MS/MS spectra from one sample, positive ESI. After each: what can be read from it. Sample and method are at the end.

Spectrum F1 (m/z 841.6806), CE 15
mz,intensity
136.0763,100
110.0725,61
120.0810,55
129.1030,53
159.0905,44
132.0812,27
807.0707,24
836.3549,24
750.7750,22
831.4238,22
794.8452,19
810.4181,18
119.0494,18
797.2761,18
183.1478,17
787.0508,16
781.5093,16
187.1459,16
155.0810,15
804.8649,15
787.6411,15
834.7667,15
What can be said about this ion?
Small ions: 136.0763 C8H10NO+, 132.0812 C9H10N+, 129.1030 C6H13N2O+, 120.0810 C8H10N+. Commonly read as 136.0763 (tyrosine immonium), 120.0810 (phenylalanine immonium), though other structures fit. The spectrum may be mixed. It comes off at 11.1 min.

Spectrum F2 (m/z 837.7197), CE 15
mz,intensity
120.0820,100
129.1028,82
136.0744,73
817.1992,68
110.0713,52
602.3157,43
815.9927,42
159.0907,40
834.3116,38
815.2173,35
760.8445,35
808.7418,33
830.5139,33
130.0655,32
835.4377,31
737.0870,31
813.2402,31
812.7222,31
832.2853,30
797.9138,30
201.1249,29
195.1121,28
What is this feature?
Small ions: 130.0655 C9H8N+, 129.1028 C6H13N2O+, 110.0713 C5H8N3+. Commonly read as 130.0655 (indole methylene), 110.0713 (histidine immonium), though other structures fit. The spectrum may be mixed. It comes off at 11.1 min.

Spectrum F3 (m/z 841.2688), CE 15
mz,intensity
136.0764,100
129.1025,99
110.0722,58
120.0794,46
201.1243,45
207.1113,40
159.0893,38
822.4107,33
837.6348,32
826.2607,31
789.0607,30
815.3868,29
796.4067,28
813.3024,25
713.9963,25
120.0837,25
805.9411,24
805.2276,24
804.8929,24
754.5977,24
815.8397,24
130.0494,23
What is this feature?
Small ions: 136.0764 C8H10NO+, 130.0494 C5H8NO3+, 129.1025 C6H13N2O+. Commonly read as 136.0764 (tyrosine immonium), though other structures fit. The spectrum may be mixed. It comes off at 11.2 min.

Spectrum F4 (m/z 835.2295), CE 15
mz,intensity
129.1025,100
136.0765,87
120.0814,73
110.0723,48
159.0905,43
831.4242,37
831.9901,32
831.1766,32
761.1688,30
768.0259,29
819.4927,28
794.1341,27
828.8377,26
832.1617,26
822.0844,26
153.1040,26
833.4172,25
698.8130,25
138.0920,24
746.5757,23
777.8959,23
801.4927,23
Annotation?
Reads as siloxane background ion. A better scan would help confirm this. The spectrum may be mixed. It comes off at 11.2 min.

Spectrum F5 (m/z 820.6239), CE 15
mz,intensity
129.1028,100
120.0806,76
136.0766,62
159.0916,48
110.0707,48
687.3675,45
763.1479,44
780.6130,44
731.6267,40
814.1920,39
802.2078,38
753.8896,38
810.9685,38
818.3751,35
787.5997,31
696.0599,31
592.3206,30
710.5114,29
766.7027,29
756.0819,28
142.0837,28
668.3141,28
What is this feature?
Small ions: 159.0916 C10H11N2+, 136.0766 C8H10NO+, 129.1028 C6H13N2O+, 120.0806 C8H10N+, 110.0707 C5H8N3+. Commonly read as 159.0916 (tryptophan immonium), 136.0766 (tyrosine immonium), 120.0806 (phenylalanine immonium), though other structures fit. The spectrum may be mixed. It comes off at 11.2 min.

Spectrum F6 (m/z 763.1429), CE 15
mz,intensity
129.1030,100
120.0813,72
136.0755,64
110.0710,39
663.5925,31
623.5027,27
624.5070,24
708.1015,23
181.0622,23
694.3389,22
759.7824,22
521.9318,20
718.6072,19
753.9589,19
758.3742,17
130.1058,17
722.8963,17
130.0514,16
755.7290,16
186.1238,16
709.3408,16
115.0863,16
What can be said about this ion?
Small ions: 129.1030 C6H13N2O+, 120.0813 C8H10N+, 115.0863 C5H11N2O+, 110.0710 C5H8N3+. Commonly read as 120.0813 (phenylalanine immonium), 110.0710 (histidine immonium), though other structures fit. The spectrum may be mixed. It comes off at 11.2 min.

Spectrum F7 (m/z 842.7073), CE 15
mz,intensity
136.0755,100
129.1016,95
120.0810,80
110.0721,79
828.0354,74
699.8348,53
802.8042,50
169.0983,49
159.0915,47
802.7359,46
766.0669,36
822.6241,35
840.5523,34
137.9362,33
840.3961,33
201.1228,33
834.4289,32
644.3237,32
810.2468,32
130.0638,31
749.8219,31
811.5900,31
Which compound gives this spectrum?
Small ions: 159.0915 C10H11N2+, 120.0810 C8H10N+. Commonly read as 159.0915 (tryptophan immonium), 120.0810 (phenylalanine immonium), though other structures fit. The spectrum may be mixed. It comes off at 11.3 min.

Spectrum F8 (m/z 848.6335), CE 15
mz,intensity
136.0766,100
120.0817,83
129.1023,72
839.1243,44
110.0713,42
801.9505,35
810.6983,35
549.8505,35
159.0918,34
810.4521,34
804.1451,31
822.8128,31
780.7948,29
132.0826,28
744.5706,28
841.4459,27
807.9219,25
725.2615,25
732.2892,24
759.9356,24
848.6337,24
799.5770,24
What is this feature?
Small ions: 159.0918 C10H11N2+, 136.0766 C8H10NO+, 129.1023 C6H13N2O+, 120.0817 C8H10N+, 110.0713 C5H8N3+. Commonly read as 159.0918 (tryptophan immonium), 136.0766 (tyrosine immonium), 120.0817 (phenylalanine immonium), though other structures fit. The spectrum may be mixed. It comes off at 11.4 min.

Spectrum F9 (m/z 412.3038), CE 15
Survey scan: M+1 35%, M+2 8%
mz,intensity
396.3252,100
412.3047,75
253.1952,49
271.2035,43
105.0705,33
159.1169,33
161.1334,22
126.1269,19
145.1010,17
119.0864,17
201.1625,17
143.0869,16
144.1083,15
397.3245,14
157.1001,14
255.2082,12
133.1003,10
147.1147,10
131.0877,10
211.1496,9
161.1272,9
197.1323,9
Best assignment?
Tentative composition C23H42NO5+. This spectrum alone may not be enough to confirm it. It comes off at 11.6 min.

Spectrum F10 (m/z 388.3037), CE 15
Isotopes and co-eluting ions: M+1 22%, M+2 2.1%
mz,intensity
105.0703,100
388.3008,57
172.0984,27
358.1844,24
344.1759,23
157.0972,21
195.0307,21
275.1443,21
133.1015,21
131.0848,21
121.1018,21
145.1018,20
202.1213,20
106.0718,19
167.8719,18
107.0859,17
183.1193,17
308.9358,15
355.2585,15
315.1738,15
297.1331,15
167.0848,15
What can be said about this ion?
Small ions: 157.0972 C7H13N2O2+, 145.1018 C11H13+, 133.1015 C10H13+, 121.1018 C9H13+, 107.0859 C8H11+, 105.0703 C8H9+. Ranked ion formulas (unconfirmed): C21H42NO5+, score 0.21. It comes off at 11.7 min.

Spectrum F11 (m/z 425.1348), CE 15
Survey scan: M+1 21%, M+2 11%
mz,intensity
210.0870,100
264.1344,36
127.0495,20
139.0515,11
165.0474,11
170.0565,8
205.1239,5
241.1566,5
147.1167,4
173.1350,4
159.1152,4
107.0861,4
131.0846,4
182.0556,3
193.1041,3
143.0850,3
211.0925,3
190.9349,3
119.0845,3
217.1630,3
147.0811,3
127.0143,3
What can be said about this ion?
Tentative composition C22H26KO6+. This ion alone may not settle the call. It comes off at 11.7 min.

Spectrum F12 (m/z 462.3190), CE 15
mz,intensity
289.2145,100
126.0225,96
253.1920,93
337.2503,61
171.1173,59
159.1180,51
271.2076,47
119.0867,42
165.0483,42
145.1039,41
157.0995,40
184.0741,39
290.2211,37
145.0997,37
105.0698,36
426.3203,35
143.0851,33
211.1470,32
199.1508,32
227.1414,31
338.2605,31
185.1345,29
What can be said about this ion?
Small ions: 171.1173 C13H15+, 143.0851 C11H11+, 105.0698 C8H9+. The spectrum may be mixed. It comes off at 11.9 min.

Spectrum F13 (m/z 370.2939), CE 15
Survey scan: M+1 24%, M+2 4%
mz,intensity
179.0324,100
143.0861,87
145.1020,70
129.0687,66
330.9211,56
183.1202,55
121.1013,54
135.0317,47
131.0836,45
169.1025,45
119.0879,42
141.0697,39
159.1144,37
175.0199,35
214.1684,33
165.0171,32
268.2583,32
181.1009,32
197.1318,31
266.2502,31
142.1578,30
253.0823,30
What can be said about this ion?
Small ions: 145.1020 C11H13+, 143.0861 C11H11+, 141.0697 C11H9+, 121.1013 C9H13+. It comes off at 11.9 min.

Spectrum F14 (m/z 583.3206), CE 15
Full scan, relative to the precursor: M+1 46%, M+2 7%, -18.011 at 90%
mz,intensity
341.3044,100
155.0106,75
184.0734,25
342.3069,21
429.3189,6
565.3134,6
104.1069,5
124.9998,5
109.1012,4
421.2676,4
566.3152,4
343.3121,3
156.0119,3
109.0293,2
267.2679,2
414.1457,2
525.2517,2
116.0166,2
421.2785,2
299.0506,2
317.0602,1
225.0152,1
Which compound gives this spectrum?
Probably LPI 18:0, C27H53O12P, as [M+H-H2O]+. It comes off at 12.0 min.
Assigned peaks: 565.3134: C27H50O10P+; 341.3044: C21H41O3+; 184.0734: C9H12O4+•; 155.0106: C3H8O5P+; 124.9998: C2H6O4P+; 109.1012: C8H13+

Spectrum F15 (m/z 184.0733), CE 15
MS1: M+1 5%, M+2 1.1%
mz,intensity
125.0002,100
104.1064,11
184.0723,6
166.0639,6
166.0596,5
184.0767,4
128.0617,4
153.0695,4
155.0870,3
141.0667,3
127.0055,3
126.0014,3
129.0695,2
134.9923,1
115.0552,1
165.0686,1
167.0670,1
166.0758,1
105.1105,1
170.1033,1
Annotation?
Tentative composition C5H15NO4P+. A better scan would help confirm this. It comes off at 12.4 min.
Assigned peaks: 184.0723: precursor; 125.0002: C2H6O4P+; 104.1064: C5H14NO+

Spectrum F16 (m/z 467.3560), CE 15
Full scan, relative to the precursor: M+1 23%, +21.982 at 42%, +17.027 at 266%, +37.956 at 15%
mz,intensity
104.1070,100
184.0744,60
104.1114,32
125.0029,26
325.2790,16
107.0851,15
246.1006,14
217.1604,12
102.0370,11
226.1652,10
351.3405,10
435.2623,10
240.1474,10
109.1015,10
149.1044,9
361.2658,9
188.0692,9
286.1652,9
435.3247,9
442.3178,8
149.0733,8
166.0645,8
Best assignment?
Small ions: 109.1015 C8H13+, 107.0851 C8H11+, 104.1070 C5H14NO+. Commonly read as 104.1070 (choline), though other structures fit. It comes off at 12.7 min.

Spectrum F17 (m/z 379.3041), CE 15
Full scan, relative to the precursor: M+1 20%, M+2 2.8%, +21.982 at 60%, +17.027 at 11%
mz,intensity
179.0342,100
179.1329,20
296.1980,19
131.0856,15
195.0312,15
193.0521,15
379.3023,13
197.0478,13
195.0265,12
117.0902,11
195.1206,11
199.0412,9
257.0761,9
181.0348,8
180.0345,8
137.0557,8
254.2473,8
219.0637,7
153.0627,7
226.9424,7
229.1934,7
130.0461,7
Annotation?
Small ions: 131.0856 C10H11+. It comes off at 12.7 min.

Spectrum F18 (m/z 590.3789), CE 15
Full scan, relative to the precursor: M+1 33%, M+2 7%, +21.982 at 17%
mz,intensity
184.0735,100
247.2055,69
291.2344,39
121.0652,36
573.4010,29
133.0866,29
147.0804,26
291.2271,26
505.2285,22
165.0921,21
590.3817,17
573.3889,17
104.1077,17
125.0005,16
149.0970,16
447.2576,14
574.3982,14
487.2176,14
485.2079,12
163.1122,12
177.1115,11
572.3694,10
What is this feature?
Likely formula C30H56NO8P ([M+H]+, ion C30H57NO8P+). Likely class: Glycerophospholipids. It comes off at 13.2 min.
Assigned peaks: 590.3817: precursor; 572.3694: C30H55NO7P+; 247.2055: C17H27O+; 184.0735: C5H15NO4P+; 165.0921: C10H13O2+; 163.1122: C11H15O+; 149.0970: C10H13O+; 147.0804: C10H11O+; 125.0005: C2H6O4P+; 121.0652: C8H9O+; 104.1077: C5H14NO+
Possible structures for C30H56NO8P [M+H]+ (probability): CCCCCc1oc(CCCCCCCCCCC(=O)OC(CO)COP(=O)([O-])OCC[N+](C)(C)C)c(C)c1C (in silico) (0.07); none of these (0.93)

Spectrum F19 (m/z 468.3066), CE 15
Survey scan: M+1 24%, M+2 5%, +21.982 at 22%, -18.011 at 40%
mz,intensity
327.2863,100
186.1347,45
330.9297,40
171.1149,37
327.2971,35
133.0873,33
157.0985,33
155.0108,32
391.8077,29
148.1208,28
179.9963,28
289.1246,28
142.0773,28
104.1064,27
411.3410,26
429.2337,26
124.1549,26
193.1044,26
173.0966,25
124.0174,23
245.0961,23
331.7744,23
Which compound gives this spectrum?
Tentative composition C22H47NO7P+. It comes off at 13.2 min.

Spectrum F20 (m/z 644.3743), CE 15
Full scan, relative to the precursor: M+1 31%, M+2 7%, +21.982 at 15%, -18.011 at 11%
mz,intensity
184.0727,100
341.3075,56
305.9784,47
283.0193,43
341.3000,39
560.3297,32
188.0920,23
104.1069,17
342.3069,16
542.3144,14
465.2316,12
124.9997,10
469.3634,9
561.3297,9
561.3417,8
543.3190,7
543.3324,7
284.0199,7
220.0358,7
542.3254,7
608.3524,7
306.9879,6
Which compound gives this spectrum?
Composition C29H59NO12P+; not identified further. A better scan would help confirm this. It comes off at 13.4 min.

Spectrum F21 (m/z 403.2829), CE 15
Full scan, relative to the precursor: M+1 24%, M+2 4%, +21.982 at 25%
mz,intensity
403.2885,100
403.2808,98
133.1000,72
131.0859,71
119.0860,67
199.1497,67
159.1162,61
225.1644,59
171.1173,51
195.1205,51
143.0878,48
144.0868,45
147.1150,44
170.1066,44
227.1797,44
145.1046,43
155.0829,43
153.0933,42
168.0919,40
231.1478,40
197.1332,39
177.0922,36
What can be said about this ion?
Tentative composition C25H39O4+. Some main peaks are unassigned, so the spectrum may be mixed. It comes off at 13.5 min.

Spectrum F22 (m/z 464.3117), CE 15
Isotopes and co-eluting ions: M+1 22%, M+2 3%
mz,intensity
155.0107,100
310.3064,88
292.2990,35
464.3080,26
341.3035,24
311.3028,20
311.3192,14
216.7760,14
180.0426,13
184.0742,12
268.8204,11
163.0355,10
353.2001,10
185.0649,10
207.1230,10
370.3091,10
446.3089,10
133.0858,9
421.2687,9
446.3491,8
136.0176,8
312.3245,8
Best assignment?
Tentative composition C23H47NO6P+. It comes off at 13.5 min.

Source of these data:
MS platform: Waters SYNAPT G2-S
